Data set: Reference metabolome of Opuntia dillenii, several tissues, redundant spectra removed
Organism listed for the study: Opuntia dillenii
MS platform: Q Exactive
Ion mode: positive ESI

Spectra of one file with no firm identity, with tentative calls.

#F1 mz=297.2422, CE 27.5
279.2314 100.0 <C18H31O2+>, 261.2213 38.2 <C18H29O+>, 139.1117 27.5 <C9H15O+>, 135.1168 14.7 <C10H15+>, 123.1169 18.1 <C9H15+>, 121.1013 40.9 <C9H13+>, 109.1014 23.7 <C8H13+>, 107.0858 23.5 <C8H11+>, 97.1015 19.5 <C7H13+>, 97.0654 18.2 <C6H9O+>
95.0860 79.7 <C7H11+>, 93.0704 66.1 <C7H9+>, 83.0498 13.9 <C5H7O+>, 81.0705 92.9 <C6H9+>, 79.0549 34.9 <C6H7+>, 69.0706 74.7 <C5H9+>, 67.0550 66.1 <C5H7+>, 55.0550 34.6 <C4H7+>
Probably FA 18:2;O, C18H32O3, as [M+H]+.

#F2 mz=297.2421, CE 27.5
279.2316 20.0 <C18H31O2+>, 135.1171 10.9 <C10H15+>, 123.1167 13.9 <C9H15+>, 121.1011 8.7 <C9H13+>, 109.1015 35.8 <C8H13+>, 107.0860 7.8 <C8H11+>, 105.0703 6.8 <C8H9+>, 99.0806 9.0 <C6H11O+>, 95.0860 100.0 <C7H11+>, 93.0706 13.8 <C7H9+>
83.0860 15.1 <C6H11+>, 81.0705 90.7 <C6H9+>, 79.0548 11.4 <C6H7+>, 71.0861 16.9 <C5H11+>, 69.0708 19.4 <C5H9+>, 67.0551 54.3 <C5H7+>, 57.0705 13.7 <C4H9+>, 55.0549 9.5 <C4H7+>
A weak lead: FA 18:1;O2, C18H34O4, [M+H-H2O]+.

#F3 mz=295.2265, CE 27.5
295.2263 71.5 <C18H31O3+ precursor>, 277.2149 57.4, 165.1273 61.1 <C11H17O+>, 121.1013 24.7 <C9H13+>, 113.0965 98.3 <C7H13O+>, 105.0704 32.9 <C8H9+>, 95.0857 41.8 <C7H11+>, 95.0496 22.4 <C6H7O+>, 93.0702 42.3 <C7H9+>, 91.0547 31.2 <C7H7+>
85.1015 69.9 <C6H13+>, 83.0859 24.5 <C6H11+>, 81.0704 58.3 <C6H9+>, 79.0546 22.4 <C6H7+>, 69.9025 100.0, 69.0705 23.7 <C5H9+>, 67.0548 43.9 <C5H7+>, 55.0550 24.7 <C4H7+>
Composition C18H31O3+; not identified further.

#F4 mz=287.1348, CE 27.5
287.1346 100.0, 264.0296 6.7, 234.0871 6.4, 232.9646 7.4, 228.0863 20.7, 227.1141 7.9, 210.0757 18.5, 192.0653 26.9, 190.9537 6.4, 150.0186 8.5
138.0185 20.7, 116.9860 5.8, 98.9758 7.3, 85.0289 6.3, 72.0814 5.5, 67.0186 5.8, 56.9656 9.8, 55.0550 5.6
Precursor loses C2H4O2 to 227.1141. Fragments with one fitting formula: 85.0289 C4H5O2+.

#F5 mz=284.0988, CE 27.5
284.0990 28.2 <C10H14N5O5+ precursor>, 204.0540 40.6, 186.0437 27.2, 174.0436 30.1 <C9H6N2O2+•>, 156.0329 9.4, 154.0723 11.2 <C5H8N5O+>, 152.0565 100.0 <C5H6N5O+>, 136.0617 96.4 <C5H6N5+>, 134.9966 8.2, 127.0615 9.7 <C4H7N4O+>
116.9863 10.8, 110.0717 8.1 <C5H8N3+>, 98.9758 10.6, 85.0289 11.7 <C4H5O2+>, 84.0812 8.3 <C5H10N+>, 70.0657 13.9 <C4H8N+>, 69.0342 7.2 <C4H5O+>, 56.9656 26.0
Likely formula C10H13N5O5 ([M+H]+, ion C10H14N5O5+).

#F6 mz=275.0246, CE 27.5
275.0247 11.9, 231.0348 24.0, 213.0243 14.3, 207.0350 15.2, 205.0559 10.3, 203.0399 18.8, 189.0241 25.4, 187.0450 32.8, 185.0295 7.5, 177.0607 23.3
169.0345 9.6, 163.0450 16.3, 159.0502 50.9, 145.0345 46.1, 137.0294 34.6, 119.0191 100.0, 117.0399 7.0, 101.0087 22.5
Precursor loses CO2 to 231.0348, C3H2O3 to 189.0241.

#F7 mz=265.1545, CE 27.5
166.0862 10.2 <C9H12NO2+>, 120.0809 14.2 <C8H10N+>, 72.0815 100.0 <C4H10N+>, 55.0551 11.7 <C4H7+>
[M+H]+ of C14H20N2O3; probably Valylphenylalanine, CC(C)C(N)C(=O)NC(Cc1ccccc1)C(=O)O or a near isomer.
Candidates for C14H20N2O3 [M+H]+, with the chance of each: 0.77 Valylphenylalanine, CC(C)C(N)C(=O)NC(Cc1ccccc1)C(=O)O; 0.23 none of these

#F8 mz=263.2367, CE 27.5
263.2367 57.3 <C18H31O+ precursor>, 245.2263 29.8 <C18H29+>, 133.1012 15.4 <C10H13+>, 123.1169 17.1 <C9H15+>, 121.1014 16.9 <C9H13+>, 119.0857 12.7 <C9H11+>, 109.1015 45.4 <C8H13+>, 107.0857 13.8 <C8H11+>, 105.0703 12.8 <C8H9+>, 95.0860 84.9 <C7H11+>
93.0703 24.6 <C7H9+>, 91.0547 18.0 <C7H7+>, 83.0860 15.6 <C6H11+>, 81.0705 100.0 <C6H9+>, 79.0548 24.5 <C6H7+>, 69.0706 16.0 <C5H9+>, 67.0550 89.1 <C5H7+>, 55.0551 15.5 <C4H7+>
Composition C18H31O+; not identified further.

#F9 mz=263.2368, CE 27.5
263.2369 57.1 <C18H31O+ precursor>, 245.2261 29.6 <C18H29+>, 133.1011 14.6 <C10H13+>, 123.1170 19.5 <C9H15+>, 121.1014 15.6 <C9H13+>, 119.0857 12.8 <C9H11+>, 109.1015 45.5 <C8H13+>, 107.0857 14.4 <C8H11+>, 105.0703 12.0 <C8H9+>, 95.0860 85.6 <C7H11+>
93.0704 23.1 <C7H9+>, 91.0547 18.9 <C7H7+>, 83.0860 14.7 <C6H11+>, 81.0705 100.0 <C6H9+>, 79.0549 21.2 <C6H7+>, 69.0707 14.8 <C5H9+>, 67.0550 84.7 <C5H7+>, 55.0551 17.5 <C4H7+>
Composition C18H31O+; not identified further.

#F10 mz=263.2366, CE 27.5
263.2368 67.4 <C18H31O+ precursor>, 245.2265 29.0 <C18H29+>, 133.1013 13.4 <C10H13+>, 123.1167 17.0 <C9H15+>, 121.1012 19.1 <C9H13+>, 109.1014 44.0 <C8H13+>, 107.0860 14.0 <C8H11+>, 105.0703 12.0 <C8H9+>, 95.0860 88.0 <C7H11+>, 93.0704 23.5 <C7H9+>
91.0547 17.5 <C7H7+>, 83.0860 12.2 <C6H11+>, 81.0705 100.0 <C6H9+>, 79.0548 26.5 <C6H7+>, 69.0706 17.9 <C5H9+>, 67.0550 84.3 <C5H7+>, 57.0707 11.3 <C4H9+>, 55.0551 14.2 <C4H7+>
Composition C18H31O+; not identified further.

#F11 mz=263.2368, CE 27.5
263.2368 60.9 <C18H31O+ precursor>, 245.2263 30.3 <C18H29+>, 133.1012 14.1 <C10H13+>, 123.1169 19.6 <C9H15+>, 121.1013 15.5 <C9H13+>, 119.0857 12.2 <C9H11+>, 109.1015 44.3 <C8H13+>, 107.0859 14.0 <C8H11+>, 105.0702 11.9 <C8H9+>, 95.0860 86.7 <C7H11+>
93.0704 24.0 <C7H9+>, 91.0547 17.1 <C7H7+>, 83.0861 13.8 <C6H11+>, 81.0705 100.0 <C6H9+>, 79.0549 22.2 <C6H7+>, 69.0706 16.7 <C5H9+>, 67.0550 86.6 <C5H7+>, 55.0551 14.6 <C4H7+>
Composition C18H31O+; not identified further.

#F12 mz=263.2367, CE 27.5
263.2366 79.2 <C18H31O+ precursor>, 245.2265 28.9 <C18H29+>, 133.1012 14.9 <C10H13+>, 123.1170 18.7 <C9H15+>, 121.1012 19.4 <C9H13+>, 109.1014 45.7 <C8H13+>, 107.0859 13.6 <C8H11+>, 105.0702 16.5 <C8H9+>, 95.0860 90.8 <C7H11+>, 93.0704 26.1 <C7H9+>
91.0547 17.5 <C7H7+>, 83.0861 16.9 <C6H11+>, 81.0705 100.0 <C6H9+>, 79.0548 25.2 <C6H7+>, 69.0706 18.2 <C5H9+>, 67.0550 89.6 <C5H7+>, 57.0707 13.1 <C4H9+>, 55.0550 17.7 <C4H7+>
Composition C18H31O+; not identified further.

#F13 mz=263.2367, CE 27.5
263.2370 77.1 <C18H31O+ precursor>, 245.2258 34.2 <C18H29+>, 161.1326 14.5 <C12H17+>, 147.1169 15.2 <C11H15+>, 133.1011 27.0 <C10H13+>, 123.1168 17.6 <C9H15+>, 121.1013 20.6 <C9H13+>, 109.1013 41.5 <C8H13+>, 107.0857 19.4 <C8H11+>, 105.0703 22.6 <C8H9+>
95.0860 80.6 <C7H11+>, 93.0702 30.5 <C7H9+>, 91.0546 27.3 <C7H7+>, 81.0705 100.0 <C6H9+>, 79.0548 23.2 <C6H7+>, 69.0706 20.8 <C5H9+>, 67.0550 87.2 <C5H7+>, 55.0550 23.8 <C4H7+>
Composition C18H31O+; not identified further.

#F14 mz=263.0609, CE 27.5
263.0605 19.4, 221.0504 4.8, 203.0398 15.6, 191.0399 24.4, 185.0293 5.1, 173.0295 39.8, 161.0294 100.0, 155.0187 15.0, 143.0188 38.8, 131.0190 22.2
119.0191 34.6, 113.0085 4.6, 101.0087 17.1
Precursor loses C2H4O2 to 203.0398, C5H8O4 to 131.0190, C6H10O5 to 101.0087.

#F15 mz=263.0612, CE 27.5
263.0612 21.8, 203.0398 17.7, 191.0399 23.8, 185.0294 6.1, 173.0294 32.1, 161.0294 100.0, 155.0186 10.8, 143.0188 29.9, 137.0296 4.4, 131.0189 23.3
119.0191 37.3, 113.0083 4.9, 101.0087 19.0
Precursor loses C2H4O2 to 203.0398, C5H8O4 to 131.0189, C6H10O5 to 101.0087.

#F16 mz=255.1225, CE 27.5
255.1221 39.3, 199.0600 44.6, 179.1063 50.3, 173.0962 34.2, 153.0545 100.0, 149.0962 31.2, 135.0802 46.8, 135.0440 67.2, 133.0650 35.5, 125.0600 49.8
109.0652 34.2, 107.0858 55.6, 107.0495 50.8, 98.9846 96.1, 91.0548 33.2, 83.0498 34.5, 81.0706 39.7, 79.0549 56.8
Precursor loses C4H8 to 199.0600, C6H10O4 to 109.0652. Fragments with one fitting formula: 153.0545 C8H9O3+, 149.0962 C10H13O+, 135.0802 C9H11O+, 125.0600 C7H9O2+, 109.0652 C7H9O+, 107.0858 C8H11+, 107.0495 C7H7O+, 91.0548 C7H7+, 83.0498 C5H7O+. Commonly read as 91.0548 (benzyl or tropylium), though other structures fit.

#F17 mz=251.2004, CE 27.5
251.2005 9.9 <C16H27O2+ precursor>, 233.1901 7.4 <C16H25O+>, 205.1949 17.3 <C15H25+>, 139.1117 12.5 <C9H15O+>, 135.1168 16.0 <C10H15+>, 123.1170 8.8 <C9H15+>, 121.1014 26.3 <C9H13+>, 109.1015 15.8 <C8H13+>, 107.0859 17.1 <C8H11+>, 98.9846 100.0
95.0860 19.4 <C7H11+>, 93.0704 30.7 <C7H9+>, 81.0705 29.1 <C6H9+>, 79.0549 23.0 <C6H7+>, 69.0706 21.6 <C5H9+>, 67.0550 29.8 <C5H7+>, 55.0550 9.3 <C4H7+>, 55.0187 10.0 <C3H3O+>
Composition C16H27O2+; not identified further.

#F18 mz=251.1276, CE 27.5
233.1169 9.0 <C14H17O3+>, 215.1067 21.6 <C14H15O2+>, 205.1223 7.9 <C13H17O2+>, 187.1117 22.6 <C13H15O+>, 159.1169 11.4 <C12H15+>, 145.1011 18.8 <C11H13+>, 131.0858 8.1 <C10H11+>, 121.0650 10.1 <C8H9O+>, 109.0652 8.9 <C7H9O+>, 105.0702 14.9 <C8H9+>
98.9846 100.0, 95.0860 7.4 <C7H11+>, 95.0496 7.9 <C6H7O+>, 93.0704 17.6 <C7H9+>, 91.0546 8.3 <C7H7+>, 81.0705 11.0 <C6H9+>, 79.0549 8.3 <C6H7+>, 67.0550 7.6 <C5H7+>
Composition C14H19O4+; not identified further.

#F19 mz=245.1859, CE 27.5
86.0970 100.0 <C5H12N+>
[M+H]+ of C12H24N2O3; a weak lead is Leucylleucine, CC(C)CC(N)C(=O)NC(CC(C)C)C(=O)O or something close to it.
Candidates for C12H24N2O3 [M+H]+, with the chance of each: 0.53 Leucylleucine, CC(C)CC(N)C(=O)NC(CC(C)C)C(=O)O; 0.07 H-Leu-Ile-OH, CCC(C)C(NC(=O)C(N)CC(C)C)C(=O)O; 0.04 H-Ile-Leu-OH, CCC(C)C(N)C(=O)NC(CC(C)C)C(=O)O; 0.36 none of these

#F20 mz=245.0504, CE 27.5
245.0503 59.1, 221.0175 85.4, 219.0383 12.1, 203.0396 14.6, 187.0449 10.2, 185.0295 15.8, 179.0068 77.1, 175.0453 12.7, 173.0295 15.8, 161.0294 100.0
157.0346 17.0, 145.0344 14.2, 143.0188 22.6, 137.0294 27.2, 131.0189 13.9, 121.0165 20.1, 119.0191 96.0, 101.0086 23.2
Precursor loses C2H2O to 203.0396, C2H4O2 to 185.0295.

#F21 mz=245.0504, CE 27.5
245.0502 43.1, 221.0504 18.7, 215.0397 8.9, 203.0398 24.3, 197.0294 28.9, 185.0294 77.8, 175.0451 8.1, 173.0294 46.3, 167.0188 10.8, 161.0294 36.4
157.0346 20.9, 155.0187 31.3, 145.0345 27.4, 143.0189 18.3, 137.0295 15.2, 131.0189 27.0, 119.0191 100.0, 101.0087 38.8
Precursor loses C2H2O to 203.0398, C2H4O2 to 185.0294.

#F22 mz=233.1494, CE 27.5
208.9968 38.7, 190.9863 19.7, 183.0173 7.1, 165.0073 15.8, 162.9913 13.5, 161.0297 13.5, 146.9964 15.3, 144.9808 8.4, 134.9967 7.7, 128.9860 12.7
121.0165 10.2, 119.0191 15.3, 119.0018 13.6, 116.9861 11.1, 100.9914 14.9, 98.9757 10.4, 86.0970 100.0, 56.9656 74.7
Ion formula probably C10H21N2O4+. Some main peaks are unassigned, so the spectrum may be mixed.

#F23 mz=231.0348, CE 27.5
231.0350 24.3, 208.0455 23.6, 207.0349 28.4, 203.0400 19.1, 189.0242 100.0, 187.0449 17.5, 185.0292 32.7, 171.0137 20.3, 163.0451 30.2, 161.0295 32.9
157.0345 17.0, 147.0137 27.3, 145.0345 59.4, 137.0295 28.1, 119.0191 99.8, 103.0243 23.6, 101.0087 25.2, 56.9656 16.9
Precursor loses C2H2O to 189.0242, CH2O2 to 185.0292, C2H4O2 to 171.0137, C3H2O3 to 145.0345.

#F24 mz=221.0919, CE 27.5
221.0922 20.5 <C11H13N2O3+ precursor>, 204.0654 5.4 <C11H10NO3+>, 203.0814 12.3 <C11H11N2O2+>, 175.0865 100.0 <C10H11N2O+>, 158.0600 76.7 <C10H8NO+>, 157.0760 36.6 <C10H9N2+>, 132.0443 42.2 <C8H6NO+>, 130.0651 70.2 <C9H8N+>, 94.0656 4.8 <C6H8N+>, 56.9656 4.3
[M+H]+ of C11H12N2O3; best candidate, uncertain: Oxindolylalanine, NC(CC1C(=O)Nc2ccccc21)C(=O)O. Class: Indoles and derivatives.
Candidates for C11H12N2O3 [M+H]+, with the chance of each: 0.63 Oxindolylalanine, NC(CC1C(=O)Nc2ccccc21)C(=O)O; 0.04 O=C(O)C1CC2c3ccccc3NOC2N1; 0.04 2-(3-amino-2-oxo-3,4-dihydro-1H-quinolin-4-yl)acetic acid, NC1C(=O)Nc2ccccc2C1CC(=O)O; 0.03 O=C(O)C1CC2(O)c3ccccc3NC2N1; 0.26 none of these

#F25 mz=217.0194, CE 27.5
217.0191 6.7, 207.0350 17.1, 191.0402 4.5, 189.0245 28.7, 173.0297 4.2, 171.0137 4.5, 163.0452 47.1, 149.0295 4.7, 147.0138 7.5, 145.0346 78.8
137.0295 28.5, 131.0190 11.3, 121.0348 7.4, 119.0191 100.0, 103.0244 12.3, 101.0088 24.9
Precursor loses CO to 189.0245, C3H2O3 to 131.0190.
